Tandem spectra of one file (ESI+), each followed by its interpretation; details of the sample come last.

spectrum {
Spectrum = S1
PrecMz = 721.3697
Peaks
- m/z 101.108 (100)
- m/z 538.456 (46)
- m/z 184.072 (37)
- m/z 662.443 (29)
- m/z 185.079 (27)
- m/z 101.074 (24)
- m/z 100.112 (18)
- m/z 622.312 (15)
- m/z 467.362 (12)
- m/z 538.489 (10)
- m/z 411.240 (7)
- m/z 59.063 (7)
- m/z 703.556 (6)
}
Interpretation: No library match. No formula scored well. Low-mass fragments fit 101.108 C5H13N2+, 100.112 C6H14N+. Observed at 288 s.

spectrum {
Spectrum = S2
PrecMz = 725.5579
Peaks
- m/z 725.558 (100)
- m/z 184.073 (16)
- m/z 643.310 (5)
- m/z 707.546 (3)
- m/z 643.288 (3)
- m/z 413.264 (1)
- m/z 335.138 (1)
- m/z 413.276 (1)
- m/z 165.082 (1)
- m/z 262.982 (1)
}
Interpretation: Likely the lipid SM 36:4;O2 (C41H77N2O6P, [M+H]+). Estimated probability 0.86. Observed at 301 s.
Fragment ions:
- 725.558 precursor
- 707.546 C41H76N2O5P+ (loss of H2O)
- 413.276 C18H42N2O6P+
- 184.073 C5H15NO4P+

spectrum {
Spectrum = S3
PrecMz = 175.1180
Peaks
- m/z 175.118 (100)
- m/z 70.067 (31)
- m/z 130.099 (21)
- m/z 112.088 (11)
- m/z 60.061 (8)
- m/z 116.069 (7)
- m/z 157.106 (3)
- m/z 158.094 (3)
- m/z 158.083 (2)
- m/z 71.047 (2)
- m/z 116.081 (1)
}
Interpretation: Best ion formula, uncertain: C6H15N4O2+. This scan alone may not settle the call. Observed at 302 s.

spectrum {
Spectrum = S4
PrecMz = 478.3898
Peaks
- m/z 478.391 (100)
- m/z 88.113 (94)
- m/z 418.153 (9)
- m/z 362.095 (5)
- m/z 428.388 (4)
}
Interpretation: Best ion formula, uncertain: C29H52NO4+. Likely class: Steroids and steroid derivatives. Estimated probability 0.64. Observed at 303 s.
Fragment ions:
- 478.391 precursor
- 88.113 C5H14N+

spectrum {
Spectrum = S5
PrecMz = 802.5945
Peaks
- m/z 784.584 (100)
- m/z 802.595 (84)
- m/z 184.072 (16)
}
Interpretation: Likely the lipid PC 36:2;O (C44H84NO9P, [M+H]+). This scan alone may not settle the call. Estimated probability 0.73. Observed at 309 s.
Fragment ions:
- 802.595 precursor
- 784.584 C44H83NO8P+ (loss of H2O)
- 184.072 C5H15NO4P+

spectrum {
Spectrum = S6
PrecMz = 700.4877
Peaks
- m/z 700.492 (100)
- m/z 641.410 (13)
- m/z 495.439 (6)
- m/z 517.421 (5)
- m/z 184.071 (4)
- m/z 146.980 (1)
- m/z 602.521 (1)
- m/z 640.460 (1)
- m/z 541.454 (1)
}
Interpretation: Tentatively the lipid PC 28:0 (C36H72NO8P, [M+Na]+). Estimated probability 0.64. Observed at 313 s.
Fragment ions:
- 700.492 precursor
- 517.421 C31H58NaO4+

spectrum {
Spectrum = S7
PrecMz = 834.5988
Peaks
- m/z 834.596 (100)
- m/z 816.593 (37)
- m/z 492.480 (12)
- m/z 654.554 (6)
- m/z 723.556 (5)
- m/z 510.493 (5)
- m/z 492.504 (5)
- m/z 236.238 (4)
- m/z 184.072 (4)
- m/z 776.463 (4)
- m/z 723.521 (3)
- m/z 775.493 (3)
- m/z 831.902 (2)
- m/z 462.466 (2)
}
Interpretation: Ion formula C44H84NO13+; adduct and structure open. This scan alone may not settle the call. Observed at 314 s.

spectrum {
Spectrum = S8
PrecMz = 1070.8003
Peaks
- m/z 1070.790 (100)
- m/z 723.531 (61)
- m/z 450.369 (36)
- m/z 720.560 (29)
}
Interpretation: Best ion formula, uncertain: C60H113NO12P+. Estimated probability 0.53. Observed at 319 s.
Fragment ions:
- 1070.790 precursor
- 450.369 C24H53NO4P+

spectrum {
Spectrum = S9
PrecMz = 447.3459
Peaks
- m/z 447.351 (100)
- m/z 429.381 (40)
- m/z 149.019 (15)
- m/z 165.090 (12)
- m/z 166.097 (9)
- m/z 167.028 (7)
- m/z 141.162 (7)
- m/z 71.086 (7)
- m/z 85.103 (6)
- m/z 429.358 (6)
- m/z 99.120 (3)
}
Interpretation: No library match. No formula scored well. Low-mass fragments fit 166.097 C8H12N3O+, 71.086 C5H11+. Observed at 325 s.

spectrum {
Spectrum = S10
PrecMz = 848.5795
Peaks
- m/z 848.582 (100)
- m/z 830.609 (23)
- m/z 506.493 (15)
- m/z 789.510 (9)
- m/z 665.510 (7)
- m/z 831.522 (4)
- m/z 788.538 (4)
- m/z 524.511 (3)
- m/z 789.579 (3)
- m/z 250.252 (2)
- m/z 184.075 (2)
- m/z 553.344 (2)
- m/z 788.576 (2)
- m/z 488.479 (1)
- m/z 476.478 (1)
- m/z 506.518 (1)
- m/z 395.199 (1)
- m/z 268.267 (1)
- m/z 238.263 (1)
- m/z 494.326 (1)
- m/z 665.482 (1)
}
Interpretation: Best ion formula, uncertain: C46H84NNaO9P+. Likely class: Glycerophospholipids. Estimated probability 0.87. Observed at 329 s.
Fragment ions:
- 848.582 precursor
- 789.579 C45H83NaO7P+ (loss of CHNO2)
- 789.510 C43H75NaO9P+ (loss of C3H9N)
- 788.538 C44H78NaO8P+•
- 488.479 C31H63NNaO+
- 476.478 C30H63NNaO+
- 184.075 C12H10NO+

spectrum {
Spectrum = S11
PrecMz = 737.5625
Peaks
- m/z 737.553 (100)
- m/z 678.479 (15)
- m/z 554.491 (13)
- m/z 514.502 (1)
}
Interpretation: Likely the lipid SM 35:2;O2 (C40H79N2O6P, [M+Na]+). Estimated probability 0.82. Observed at 341 s.
Fragment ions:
- 737.553 precursor
- 678.479 C37H70NNaO6P+ (loss of C3H9N)
- 514.502 C35H64NO+

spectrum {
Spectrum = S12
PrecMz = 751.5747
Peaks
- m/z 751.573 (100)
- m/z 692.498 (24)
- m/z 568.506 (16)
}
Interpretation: Lipid SM 36:2;O2 (C41H81N2O6P, [M+Na]+); chains and positions are not fixed. Estimated probability 0.96. Observed at 362 s.
Fragment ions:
- 751.573 precursor
- 692.498 C38H72NNaO6P+ (loss of C3H9N)

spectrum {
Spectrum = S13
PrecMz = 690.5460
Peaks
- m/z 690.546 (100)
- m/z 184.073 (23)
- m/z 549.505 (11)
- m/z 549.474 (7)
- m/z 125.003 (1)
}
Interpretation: Tentatively the lipid PC O-30:1 (C38H76NO7P, [M+H]+). Estimated probability 0.66. Observed at 379 s.
Fragment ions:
- 690.546 precursor
- 184.073 C5H15NO4P+

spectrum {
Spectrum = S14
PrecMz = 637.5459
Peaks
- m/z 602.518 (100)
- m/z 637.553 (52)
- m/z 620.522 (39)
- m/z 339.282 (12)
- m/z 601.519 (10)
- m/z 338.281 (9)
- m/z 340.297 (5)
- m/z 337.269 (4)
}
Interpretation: Best ion formula, uncertain: C38H73N2O5+. Estimated probability 0.59. Observed at 440 s.
Fragment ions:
- 637.553 precursor
- 620.522 C38H70NO5+ (loss of NH3)
- 602.518 C38H68NO4+ (loss of H2O + NH3)
- 339.282 C23H35N2+
- 337.269 C16H37N2O5+
Possible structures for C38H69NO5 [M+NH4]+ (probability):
- CCCCCC=CCC=CCCCCCCCC(=O)OC(CO)COC(=O)CCCCCCCC=CCCCCCCCN (in silico), p=0.07
- CCCCCC=CCC=CCCCCCCCC(=O)OC(CCCCCCCCC)CCCCCCCC(=O)NCC(=O)O, p=0.06
- other, p=0.87

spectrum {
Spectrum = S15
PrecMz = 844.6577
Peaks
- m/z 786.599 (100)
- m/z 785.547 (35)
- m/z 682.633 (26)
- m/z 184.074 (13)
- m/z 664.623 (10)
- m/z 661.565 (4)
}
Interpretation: Best ion formula, uncertain: C49H92NNaO6P+. Another ion of the same compound would help confirm this. Observed at 452 s.

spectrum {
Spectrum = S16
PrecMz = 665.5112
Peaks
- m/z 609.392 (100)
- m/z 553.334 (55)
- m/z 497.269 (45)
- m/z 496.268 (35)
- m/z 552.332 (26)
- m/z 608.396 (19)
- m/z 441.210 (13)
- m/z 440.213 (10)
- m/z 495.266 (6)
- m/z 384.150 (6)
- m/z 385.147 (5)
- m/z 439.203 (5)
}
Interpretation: Ion formula C41H70NaO5+; adduct and structure open. Another ion of the same compound would help confirm this. Observed at 458 s.

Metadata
Run type: pooled QC
Data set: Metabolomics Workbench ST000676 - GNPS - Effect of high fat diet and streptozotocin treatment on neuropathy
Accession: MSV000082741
